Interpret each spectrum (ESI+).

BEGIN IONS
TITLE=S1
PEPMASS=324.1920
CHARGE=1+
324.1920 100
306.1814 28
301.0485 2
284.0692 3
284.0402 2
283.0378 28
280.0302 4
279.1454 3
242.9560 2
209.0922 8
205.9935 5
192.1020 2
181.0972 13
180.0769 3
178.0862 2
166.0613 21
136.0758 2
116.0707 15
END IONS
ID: Mass differences fit H2O to 306.1814. Small ions: 136.0758 C8H10NO+, 116.0707 C5H10NO2+. Observed at 0.9 min.

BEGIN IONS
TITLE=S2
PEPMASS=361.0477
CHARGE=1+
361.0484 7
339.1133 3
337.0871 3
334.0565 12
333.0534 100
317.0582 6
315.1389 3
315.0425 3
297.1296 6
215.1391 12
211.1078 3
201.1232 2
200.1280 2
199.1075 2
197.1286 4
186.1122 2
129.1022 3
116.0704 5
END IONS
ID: Mass differences fit CO to 333.0534. Small ions: 116.0704 C5H10NO2+. Observed at 1.6 min.

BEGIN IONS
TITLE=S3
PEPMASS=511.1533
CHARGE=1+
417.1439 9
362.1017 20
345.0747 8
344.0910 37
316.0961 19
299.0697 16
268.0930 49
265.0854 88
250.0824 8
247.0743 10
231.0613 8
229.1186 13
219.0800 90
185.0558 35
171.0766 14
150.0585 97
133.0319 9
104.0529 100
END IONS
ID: Best ion formula, uncertain: C18H31N4O9S2+. (p = 0.57). Observed at 1.9 min.
Assigned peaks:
- 417.1439 C16H25N4O7S+
- 362.1017 C13H20N3O7S+
- 345.0747 C13H17N2O7S+
- 344.0910 C13H18N3O6S+
- 316.0961 C12H18N3O5S+
- 299.0697 C12H15N2O5S+
- 250.0824 C11H12N3O4+
- 247.0743 C9H15N2O4S+
- 229.1186 C10H17N2O4+
- 185.0558 C7H9N2O4+
- 171.0766 C7H11N2O3+
- 150.0585 C5H12NO2S+
- 133.0319 C5H9O2S+
- 104.0529 C4H10NS+

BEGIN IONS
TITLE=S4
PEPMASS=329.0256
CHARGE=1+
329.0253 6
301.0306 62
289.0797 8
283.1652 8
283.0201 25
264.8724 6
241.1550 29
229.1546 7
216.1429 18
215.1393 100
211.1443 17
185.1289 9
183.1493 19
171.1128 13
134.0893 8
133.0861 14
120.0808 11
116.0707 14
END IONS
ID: Mass differences fit CO to 301.0306, CH2O2 to 283.0201. Small ions: 133.0861 C6H13O3+, 120.0808 C8H10N+, 116.0707 C5H10NO2+. Observed at 1.9 min.

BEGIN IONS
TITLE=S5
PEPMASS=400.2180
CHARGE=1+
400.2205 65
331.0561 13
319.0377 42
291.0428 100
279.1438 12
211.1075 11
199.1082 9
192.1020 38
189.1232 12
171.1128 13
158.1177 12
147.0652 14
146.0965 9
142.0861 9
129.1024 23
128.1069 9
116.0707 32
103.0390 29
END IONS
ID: Small ions: 171.1128 C8H15N2O2+, 158.1177 C8H16NO2+, 147.0652 C6H11O4+, 146.0965 C10H12N+, 142.0861 C7H12NO2+, 129.1024 C6H13N2O+, 128.1069 C7H14NO+, 116.0707 C5H10NO2+, 103.0390 C4H7O3+. Observed at 2.1 min.

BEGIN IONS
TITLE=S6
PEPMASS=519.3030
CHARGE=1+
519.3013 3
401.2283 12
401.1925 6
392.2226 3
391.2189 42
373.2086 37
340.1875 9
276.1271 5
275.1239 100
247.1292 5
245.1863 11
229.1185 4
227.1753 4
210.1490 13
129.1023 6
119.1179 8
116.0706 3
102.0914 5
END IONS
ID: Small ions: 129.1023 C6H13N2O+, 119.1179 C5H15N2O+. Ranked ion formulas (unconfirmed): C23H43N4O9+ 0.39. Observed at 2.3 min.

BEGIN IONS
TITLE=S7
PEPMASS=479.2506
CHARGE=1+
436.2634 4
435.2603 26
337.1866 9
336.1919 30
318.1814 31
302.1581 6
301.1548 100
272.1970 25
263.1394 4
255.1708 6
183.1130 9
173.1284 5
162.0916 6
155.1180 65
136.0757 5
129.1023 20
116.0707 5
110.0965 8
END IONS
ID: Mass differences fit CO2 to 435.2603. Small ions: 173.1284 C8H17N2O2+, 155.1180 C8H15N2O+, 129.1023 C6H13N2O+, 116.0707 C5H10NO2+, 110.0965 C7H12N+. Ranked ion formulas (unconfirmed): C23H35N4O7+ 0.21. Observed at 2.4 min.

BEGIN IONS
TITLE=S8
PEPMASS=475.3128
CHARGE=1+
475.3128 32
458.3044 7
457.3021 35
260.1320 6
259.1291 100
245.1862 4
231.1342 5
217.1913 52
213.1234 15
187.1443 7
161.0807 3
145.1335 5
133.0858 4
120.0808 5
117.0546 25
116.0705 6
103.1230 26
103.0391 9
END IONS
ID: Best ion formula, uncertain: C22H43N4O7+. (p = 0.72). Observed at 3.0 min.
Assigned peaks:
- 475.3128 C22H43N4O7+ (precursor)
- 457.3021 C22H41N4O6+
- 259.1291 C11H19N2O5+
- 245.1862 C12H25N2O3+
- 231.1342 C10H19N2O4+
- 217.1913 C11H25N2O2+
- 213.1234 C10H17N2O3+
- 187.1443 C9H19N2O2+
- 145.1335 C7H17N2O+
- 133.0858 C6H13O3+
- 120.0808 C8H10N+
- 117.0546 C5H9O3+
- 116.0705 C5H10NO2+
- 103.1230 C5H15N2+
- 103.0391 C4H7O3+

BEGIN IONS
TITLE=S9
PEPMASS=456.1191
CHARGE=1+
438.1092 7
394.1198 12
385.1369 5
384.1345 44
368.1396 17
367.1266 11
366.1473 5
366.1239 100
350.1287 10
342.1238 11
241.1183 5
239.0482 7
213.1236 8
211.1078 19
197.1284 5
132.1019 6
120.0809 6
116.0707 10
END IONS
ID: Ranked ion formulas (unconfirmed): C25H18N3O6+ 0.81. If right, neutral C25H17N3O6, [M+H]+. Under C25H18N3O6+: fragments: 438.1092 C25H16N3O5+, 394.1198 C24H16N3O3+, 384.1345 C23H18N3O3+, 368.1396 C23H18N3O2+, 366.1239 C23H16N3O2+, 350.1287 C23H16N3O+, 342.1238 C21H16N3O2+. Observed at 3.1 min.

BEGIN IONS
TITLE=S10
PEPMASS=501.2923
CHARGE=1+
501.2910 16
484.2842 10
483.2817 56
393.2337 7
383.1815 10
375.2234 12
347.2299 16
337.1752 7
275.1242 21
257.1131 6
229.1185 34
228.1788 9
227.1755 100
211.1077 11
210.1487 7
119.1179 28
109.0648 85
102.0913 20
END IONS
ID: Mass differences fit H2O to 483.2817. Ranked ion formulas (unconfirmed): C23H41N4O8+ 0.79. If right, neutral C23H40N4O8, [M+H]+. Under C23H41N4O8+: assigned ions: 483.2817 C23H39N4O7+, 393.2337 C16H33N4O7+, 383.1815 C18H27N2O7+, 375.2234 C16H31N4O6+, 347.2299 C15H31N4O5+, 337.1752 C17H25N2O5+, 275.1242 C11H19N2O6+, 257.1131 C11H17N2O5+, 229.1185 C10H17N2O4+, 227.1755 C12H23N2O2+, 211.1077 C10H15N2O3+, 210.1487 C12H20NO2+, 119.1179 C5H15N2O+, 109.0648 C7H9O+, 102.0913 C5H12NO+. Observed at 3.2 min.

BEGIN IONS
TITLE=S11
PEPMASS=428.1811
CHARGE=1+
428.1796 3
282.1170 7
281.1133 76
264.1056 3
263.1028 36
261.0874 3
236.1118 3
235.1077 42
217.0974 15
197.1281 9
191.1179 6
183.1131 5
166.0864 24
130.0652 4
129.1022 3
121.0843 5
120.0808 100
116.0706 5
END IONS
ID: [M+H]+ of C22H25N3O6; a weak lead is Phe-Asp-Phe, NC(Cc1ccccc1)C(=O)NC(CC(=O)O)C(=O)NC(Cc1ccccc1)C(=O)O or something close to it. (p = 0.64). Observed at 3.2 min.
Ranked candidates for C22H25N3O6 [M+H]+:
- Phe-Asp-Phe, NC(Cc1ccccc1)C(=O)NC(CC(=O)O)C(=O)NC(Cc1ccccc1)C(=O)O, p=64%
- not listed, p=36%
Assigned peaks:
- 428.1796 C22H26N3O6+ (precursor)
- 281.1133 C13H17N2O5+
- 263.1028 C13H15N2O4+
- 235.1077 C12H15N2O3+
- 217.0974 C12H13N2O2+
- 197.1281 C10H17N2O2+
- 191.1179 C11H15N2O+
- 183.1131 C9H15N2O2+
- 166.0864 C9H12NO2+
- 120.0808 C8H10N+
- 116.0706 C5H10NO2+

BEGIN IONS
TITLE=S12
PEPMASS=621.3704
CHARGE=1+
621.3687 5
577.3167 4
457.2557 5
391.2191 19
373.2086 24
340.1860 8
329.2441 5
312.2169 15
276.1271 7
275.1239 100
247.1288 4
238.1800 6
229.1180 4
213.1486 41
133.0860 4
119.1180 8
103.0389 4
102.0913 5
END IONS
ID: Small ions: 119.1180 C5H15N2O+, 102.0913 C5H12NO+. Ranked ion formulas (unconfirmed): C28H53N4O11+ 0.26. Observed at 3.2 min.

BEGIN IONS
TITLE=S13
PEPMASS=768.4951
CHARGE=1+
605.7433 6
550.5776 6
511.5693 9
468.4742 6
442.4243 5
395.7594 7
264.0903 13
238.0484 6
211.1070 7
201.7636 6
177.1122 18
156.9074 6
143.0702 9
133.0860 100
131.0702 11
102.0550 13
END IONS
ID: Small ions: 143.0702 C7H11O3+, 133.0860 C6H13O3+, 131.0702 C6H11O3+, 102.0550 C4H8NO2+. Often a marker: 133.0860 (polyethylene glycol unit); isomers are possible. Observed at 3.3 min.

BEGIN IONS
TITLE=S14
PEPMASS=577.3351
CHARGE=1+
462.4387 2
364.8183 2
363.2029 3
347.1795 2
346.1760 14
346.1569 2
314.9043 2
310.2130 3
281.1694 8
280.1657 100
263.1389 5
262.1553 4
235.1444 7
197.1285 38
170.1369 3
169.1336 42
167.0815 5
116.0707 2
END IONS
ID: Best ion formula, uncertain: C28H45N6O7+. (p = 0.54). Observed at 3.4 min.
Assigned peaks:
- 346.1760 C18H24N3O4+
- 280.1657 C14H22N3O3+
- 263.1389 C14H19N2O3+
- 262.1553 C14H20N3O2+
- 235.1444 C13H19N2O2+
- 197.1285 C10H17N2O2+
- 169.1336 C9H17N2O+
- 167.0815 C8H11N2O2+

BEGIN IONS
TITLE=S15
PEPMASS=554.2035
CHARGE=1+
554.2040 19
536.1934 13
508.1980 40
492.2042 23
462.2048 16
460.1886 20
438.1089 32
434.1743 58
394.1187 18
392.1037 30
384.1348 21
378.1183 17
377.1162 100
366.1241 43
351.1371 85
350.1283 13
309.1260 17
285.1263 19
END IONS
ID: Mass differences fit H2O to 536.1934, CH2O2 to 508.1980. Observed at 3.8 min.

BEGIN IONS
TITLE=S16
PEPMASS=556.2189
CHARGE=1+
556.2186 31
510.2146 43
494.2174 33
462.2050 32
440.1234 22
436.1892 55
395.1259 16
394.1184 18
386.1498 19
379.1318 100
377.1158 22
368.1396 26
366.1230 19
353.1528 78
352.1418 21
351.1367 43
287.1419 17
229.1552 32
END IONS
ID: Mass differences fit CH2O2 to 510.2146. Observed at 3.9 min.

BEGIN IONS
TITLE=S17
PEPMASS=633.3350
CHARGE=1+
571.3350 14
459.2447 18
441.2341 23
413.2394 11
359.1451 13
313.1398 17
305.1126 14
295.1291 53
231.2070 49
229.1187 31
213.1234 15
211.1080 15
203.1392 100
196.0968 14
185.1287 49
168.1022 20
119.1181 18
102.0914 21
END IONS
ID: Small ions: 168.1022 C9H14NO2+, 119.1181 C5H15N2O+, 102.0914 C5H12NO+. Ranked ion formulas (unconfirmed): C28H49N4O12+ 0.09. Observed at 4.0 min.

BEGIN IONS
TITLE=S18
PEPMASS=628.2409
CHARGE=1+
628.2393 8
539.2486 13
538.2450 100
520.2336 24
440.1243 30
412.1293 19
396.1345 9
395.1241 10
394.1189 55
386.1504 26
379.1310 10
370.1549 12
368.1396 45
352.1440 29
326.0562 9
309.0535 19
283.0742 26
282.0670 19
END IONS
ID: Unassigned. Observed at 4.3 min.

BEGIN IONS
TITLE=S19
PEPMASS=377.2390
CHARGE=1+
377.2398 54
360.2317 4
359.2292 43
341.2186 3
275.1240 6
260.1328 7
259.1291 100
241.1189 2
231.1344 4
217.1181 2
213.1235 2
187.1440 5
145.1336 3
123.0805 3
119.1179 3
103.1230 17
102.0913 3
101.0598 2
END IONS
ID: Best ion formula, uncertain: C16H33N4O6+. (p = 0.54). Observed at 4.4 min.
Assigned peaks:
- 377.2398 C16H33N4O6+ (precursor)
- 359.2292 C16H31N4O5+
- 275.1240 C11H19N2O6+
- 259.1291 C11H19N2O5+
- 231.1344 C10H19N2O4+
- 187.1440 C9H19N2O2+
- 103.1230 C5H15N2+

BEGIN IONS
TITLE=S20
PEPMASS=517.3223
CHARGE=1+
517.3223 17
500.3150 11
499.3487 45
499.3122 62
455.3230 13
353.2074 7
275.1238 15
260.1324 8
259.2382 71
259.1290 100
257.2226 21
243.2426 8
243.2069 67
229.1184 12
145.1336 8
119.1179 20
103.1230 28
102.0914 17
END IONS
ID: Best ion formula, uncertain: C24H45N4O8+. A better scan would help confirm this. (p = 0.63). Observed at 4.5 min.
Assigned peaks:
- 517.3223 C24H45N4O8+ (precursor)
- 499.3122 C24H43N4O7+
- 455.3230 C23H43N4O5+
- 353.2074 C18H29N2O5+
- 275.1238 C11H19N2O6+
- 259.2382 C14H31N2O2+
- 259.1290 C11H19N2O5+
- 257.2226 C14H29N2O2+
- 243.2426 C14H31N2O+
- 243.2069 C13H27N2O2+
- 229.1184 C10H17N2O4+
- 145.1336 C7H17N2O+
- 119.1179 C5H15N2O+
- 103.1230 C5H15N2+
- 102.0914 C5H12NO+

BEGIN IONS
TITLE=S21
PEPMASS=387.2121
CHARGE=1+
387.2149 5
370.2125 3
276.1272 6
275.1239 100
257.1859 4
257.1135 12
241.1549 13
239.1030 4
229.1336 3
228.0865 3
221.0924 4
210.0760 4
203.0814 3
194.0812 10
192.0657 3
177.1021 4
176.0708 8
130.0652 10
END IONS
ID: Mass differences fit C6H10O4 to 241.1549. Small ions: 130.0652 C9H8N+. Ranked ion formulas (unconfirmed): C18H31N2O7+ 0.26. Observed at 4.6 min.

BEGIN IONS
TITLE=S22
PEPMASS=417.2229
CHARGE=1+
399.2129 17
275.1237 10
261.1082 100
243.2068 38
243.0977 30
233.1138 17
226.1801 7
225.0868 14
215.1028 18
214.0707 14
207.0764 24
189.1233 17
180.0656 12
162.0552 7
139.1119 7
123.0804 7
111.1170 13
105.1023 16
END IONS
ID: Best ion formula, uncertain: C19H33N2O8+. (p = 0.87). Observed at 4.7 min.
Assigned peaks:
- 399.2129 C19H31N2O7+
- 275.1237 C11H19N2O6+
- 261.1082 C10H17N2O6+
- 243.2068 C13H27N2O2+
- 243.0977 C10H15N2O5+
- 233.1138 C9H17N2O5+
- 226.1801 C13H24NO2+
- 225.0868 C10H13N2O4+
- 215.1028 C9H15N2O4+
- 214.0707 C9H12NO5+
- 207.0764 C10H11N2O3+
- 189.1233 C8H17N2O3+
- 180.0656 C9H10NO3+
- 162.0552 C9H8NO2+
- 139.1119 C9H15O+
- 123.0804 C8H11O+
- 111.1170 C8H15+
- 105.1023 C4H13N2O+

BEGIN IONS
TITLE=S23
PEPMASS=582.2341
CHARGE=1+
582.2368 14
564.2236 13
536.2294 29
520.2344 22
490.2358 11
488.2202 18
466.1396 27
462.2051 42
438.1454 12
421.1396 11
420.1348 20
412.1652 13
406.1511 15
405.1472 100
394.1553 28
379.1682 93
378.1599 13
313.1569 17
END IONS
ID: Mass differences fit H2O to 564.2236, CH2O2 to 536.2294. Observed at 4.8 min.

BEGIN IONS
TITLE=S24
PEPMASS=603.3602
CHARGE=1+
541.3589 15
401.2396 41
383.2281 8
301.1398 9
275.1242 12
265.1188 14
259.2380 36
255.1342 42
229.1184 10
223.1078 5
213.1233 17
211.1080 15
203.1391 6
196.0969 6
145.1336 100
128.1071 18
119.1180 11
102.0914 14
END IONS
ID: Small ions: 145.1336 C7H17N2O+, 128.1071 C7H14NO+, 119.1180 C5H15N2O+, 102.0914 C5H12NO+. Ranked ion formulas (unconfirmed): C28H51N4O10+ 0.20. Observed at 4.8 min.

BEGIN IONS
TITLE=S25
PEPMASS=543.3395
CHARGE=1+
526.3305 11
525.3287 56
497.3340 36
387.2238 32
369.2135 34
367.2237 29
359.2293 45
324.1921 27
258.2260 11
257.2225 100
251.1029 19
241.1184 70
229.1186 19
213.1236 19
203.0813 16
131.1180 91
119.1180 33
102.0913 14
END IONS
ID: Best ion formula, uncertain: C26H47N4O8+. (p = 0.77). Observed at 5.0 min.
Assigned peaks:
- 525.3287 C26H45N4O7+
- 497.3340 C25H45N4O6+
- 387.2238 C17H31N4O6+
- 369.2135 C17H29N4O5+
- 367.2237 C19H31N2O5+
- 359.2293 C16H31N4O5+
- 324.1921 C16H26N3O4+
- 257.2225 C14H29N2O2+
- 251.1029 C12H15N2O4+
- 241.1184 C11H17N2O4+
- 229.1186 C10H17N2O4+
- 213.1236 C10H17N2O3+
- 203.0813 C11H11N2O2+
- 131.1180 C6H15N2O+
- 119.1180 C5H15N2O+
- 102.0913 C5H12NO+

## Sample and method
Organism or sample type: Pedobacter sp. CF074
MS platform: Q Exactive
Sample: material: culture supernatant; extract: methanol-water (1:1); medium: R2A; method: C18 reverse phase, positive mode, Q Exactive; strain: Pedobacter sp. CF074
Data set: Populus trees 153 microbial isolates
Repository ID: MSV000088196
